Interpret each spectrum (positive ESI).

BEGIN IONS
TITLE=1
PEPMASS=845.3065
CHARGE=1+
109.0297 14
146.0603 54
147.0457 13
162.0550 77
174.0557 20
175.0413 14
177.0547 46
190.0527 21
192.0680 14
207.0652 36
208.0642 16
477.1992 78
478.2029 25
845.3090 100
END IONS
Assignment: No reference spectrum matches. Formula: undetermined. Retention time: 207 s.

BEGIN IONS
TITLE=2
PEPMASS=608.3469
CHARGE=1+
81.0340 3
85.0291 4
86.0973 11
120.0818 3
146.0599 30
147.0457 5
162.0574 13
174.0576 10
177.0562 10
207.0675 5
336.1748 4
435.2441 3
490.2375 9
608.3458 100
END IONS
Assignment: Ion formula probably C28H51N5NaO6S+. This ion alone may not settle the call. Retention time: 207 s.
Assigned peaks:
  81.0340 C5H5O+
  85.0291 C4H5O2+
  86.0973 C5H12N+
  120.0818 C8H10N+
  146.0599 C9H8NO+
  174.0576 C7H12NO2S+
  336.1748 C17H26N3O2S+
  608.3458 C28H51N5NaO6S+ (precursor)

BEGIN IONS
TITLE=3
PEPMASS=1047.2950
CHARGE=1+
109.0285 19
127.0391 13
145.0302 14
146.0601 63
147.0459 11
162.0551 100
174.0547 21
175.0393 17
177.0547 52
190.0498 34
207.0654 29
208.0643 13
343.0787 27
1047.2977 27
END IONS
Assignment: Ion formula probably C46H56NaO26+. This ion alone may not settle the call. Much of the strong signal is not assigned to this ion. Retention time: 209 s.

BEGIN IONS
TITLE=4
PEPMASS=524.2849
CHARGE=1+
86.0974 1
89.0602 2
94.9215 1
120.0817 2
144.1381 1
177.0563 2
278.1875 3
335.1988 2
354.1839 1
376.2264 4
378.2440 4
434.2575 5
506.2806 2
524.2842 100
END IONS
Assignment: Ion C26H39N5NaO5+, likely [M+Na]+ of C26H39N5O5; structure open. Class: Polypeptides. This ion alone may not settle the call. Retention time: 210 s.
Assigned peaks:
  86.0974 C5H12N+
  120.0817 C8H10N+
  144.1381 C8H18NO+
  335.1988 C21H28NaO2+
  524.2842 C26H39N5NaO5+ (precursor)

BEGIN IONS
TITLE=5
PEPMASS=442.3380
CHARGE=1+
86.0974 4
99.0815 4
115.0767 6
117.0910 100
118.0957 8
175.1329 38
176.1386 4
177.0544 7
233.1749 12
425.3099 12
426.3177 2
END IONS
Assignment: Likely PPG (7), CC(O)COC(C)COC(C)COC(C)COC(C)COC(C)COC(C)CO (C21H44O8, [M+NH4]+). Class: Organooxygen compounds. Retention time: 211 s.
Assigned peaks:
  117.0910 C6H13O2+
  175.1329 C9H19O3+
  233.1749 C12H25O4+
  425.3099 C21H45O8+ (loss of NH3)
Ranked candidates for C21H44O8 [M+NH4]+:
  PPG (7), CC(O)COC(C)COC(C)COC(C)COC(C)COC(C)COC(C)CO (0.75)
  CC(O)COCC(C)OCC(C)OCC(C)OCC(C)OCC(C)OCC(C)O (0.04)
  other (0.21)

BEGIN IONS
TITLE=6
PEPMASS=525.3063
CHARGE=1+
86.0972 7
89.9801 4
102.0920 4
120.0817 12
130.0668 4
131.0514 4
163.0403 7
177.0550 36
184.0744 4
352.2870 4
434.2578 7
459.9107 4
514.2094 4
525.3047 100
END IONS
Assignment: Ion formula probably C27H42N4NaO5+. This ion alone may not settle the call. Retention time: 213 s.
Assigned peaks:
  86.0972 C5H12N+
  102.0920 C5H12NO+
  120.0817 C8H10N+
  163.0403 C10H6NNa+•
  177.0550 C10H9O3+
  184.0744 C10H8N4+•
  352.2870 C24H36N2+•
  434.2578 C27H34N2O3+•
  525.3047 C27H42N4NaO5+ (precursor)

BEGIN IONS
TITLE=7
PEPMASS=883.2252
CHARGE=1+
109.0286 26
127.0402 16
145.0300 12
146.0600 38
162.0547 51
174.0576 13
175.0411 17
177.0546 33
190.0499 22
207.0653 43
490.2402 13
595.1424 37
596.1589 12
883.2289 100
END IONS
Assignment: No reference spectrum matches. Formula: undetermined. By mass alone: 109.0286 C6H5O2+. Retention time: 213 s.

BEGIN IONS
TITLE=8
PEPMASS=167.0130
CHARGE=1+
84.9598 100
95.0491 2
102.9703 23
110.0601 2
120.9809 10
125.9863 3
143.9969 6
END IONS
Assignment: Likely inorganic or metal-containing ion. Retention time: 214 s.

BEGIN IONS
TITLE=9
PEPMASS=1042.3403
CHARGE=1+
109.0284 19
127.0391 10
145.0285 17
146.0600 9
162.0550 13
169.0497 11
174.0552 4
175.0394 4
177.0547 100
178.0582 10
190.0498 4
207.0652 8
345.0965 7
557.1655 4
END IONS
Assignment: Ion C46H60NO26+, likely [M+NH4]+ of C46H56O26; structure open. Class: Carboxylic acids and derivatives. Retention time: 214 s.
Assigned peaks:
  109.0284 C6H5O2+
  127.0391 C6H7O3+
  145.0285 C9H5O2+
  162.0550 C9H8NO2+
  169.0497 C8H9O4+
  177.0547 C10H9O3+
  207.0652 C11H11O4+
  345.0965 C18H17O7+

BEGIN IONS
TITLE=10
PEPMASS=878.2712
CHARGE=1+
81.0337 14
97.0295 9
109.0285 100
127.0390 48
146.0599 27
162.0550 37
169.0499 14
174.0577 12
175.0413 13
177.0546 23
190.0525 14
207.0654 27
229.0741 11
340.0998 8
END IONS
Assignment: Ion formula probably C40H48NO21+. This ion alone may not settle the call. Retention time: 215 s.
Assigned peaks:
  81.0337 C5H5O+
  109.0285 C6H5O2+
  127.0390 C6H7O3+
  146.0599 C9H8NO+
  162.0550 C9H8NO2+
  169.0499 C8H9O4+
  177.0546 C10H9O3+
  207.0654 C11H11O4+
  229.0741 C13H11NO3+•

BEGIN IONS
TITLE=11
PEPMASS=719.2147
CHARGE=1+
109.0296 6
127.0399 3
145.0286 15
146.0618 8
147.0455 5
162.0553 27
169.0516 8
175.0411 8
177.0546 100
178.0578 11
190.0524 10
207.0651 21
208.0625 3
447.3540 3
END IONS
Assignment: Ion formula probably C34H39O17+. Retention time: 215 s.
Assigned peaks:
  145.0286 C9H5O2+
  177.0546 C10H9O3+
  207.0651 C11H11O4+

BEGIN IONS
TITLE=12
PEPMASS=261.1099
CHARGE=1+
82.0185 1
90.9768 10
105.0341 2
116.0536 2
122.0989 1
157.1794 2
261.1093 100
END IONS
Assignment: Ion formula probably C13H18NaO4+. This ion alone may not settle the call. Retention time: 219 s.

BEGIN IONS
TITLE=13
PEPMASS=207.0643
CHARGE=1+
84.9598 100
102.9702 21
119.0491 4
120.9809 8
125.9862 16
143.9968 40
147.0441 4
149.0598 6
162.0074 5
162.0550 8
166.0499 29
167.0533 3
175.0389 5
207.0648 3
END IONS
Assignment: Probably not a sample metabolite as such: calcium adduct ion, CaC5H15N2O4+. Retention time: 219 s.

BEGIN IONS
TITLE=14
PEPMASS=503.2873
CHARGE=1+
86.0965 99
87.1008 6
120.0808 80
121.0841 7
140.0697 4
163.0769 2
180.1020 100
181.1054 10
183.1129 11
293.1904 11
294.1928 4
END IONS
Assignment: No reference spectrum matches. Formula: undetermined. By mass alone: 120.0808 C8H10N+, 86.0965 C5H12N+. Often a marker: 120.0808 (phenylalanine immonium), 86.0965 (leucine or isoleucine immonium); isomers are possible. Retention time: 220 s.

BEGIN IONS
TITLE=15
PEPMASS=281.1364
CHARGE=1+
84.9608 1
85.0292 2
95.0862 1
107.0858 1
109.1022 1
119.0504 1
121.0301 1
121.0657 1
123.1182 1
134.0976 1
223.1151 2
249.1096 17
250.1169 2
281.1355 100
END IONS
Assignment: Ion formula probably C13H22NaO5+. A better scan would help confirm this. Retention time: 221 s.
Assigned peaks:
  85.0292 C4H5O2+
  95.0862 C7H11+
  107.0858 C8H11+
  121.0657 C8H9O+
  249.1096 C12H18NaO4+ (loss of CH4O)
  281.1355 C13H22NaO5+ (precursor)

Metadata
Organism or sample type: Zea mays with Bacillus subtilis
Mass spectrometer: Q-Exactive
Study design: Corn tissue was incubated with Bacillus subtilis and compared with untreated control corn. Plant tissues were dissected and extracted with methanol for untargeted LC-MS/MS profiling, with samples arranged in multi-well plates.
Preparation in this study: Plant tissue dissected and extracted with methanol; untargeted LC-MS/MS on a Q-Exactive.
Treatment: Bacillus subtilis inoculation
Extract: methanol
Material: corn plant tissue
Title: Corn-Bacillus Interaction V
MassIVE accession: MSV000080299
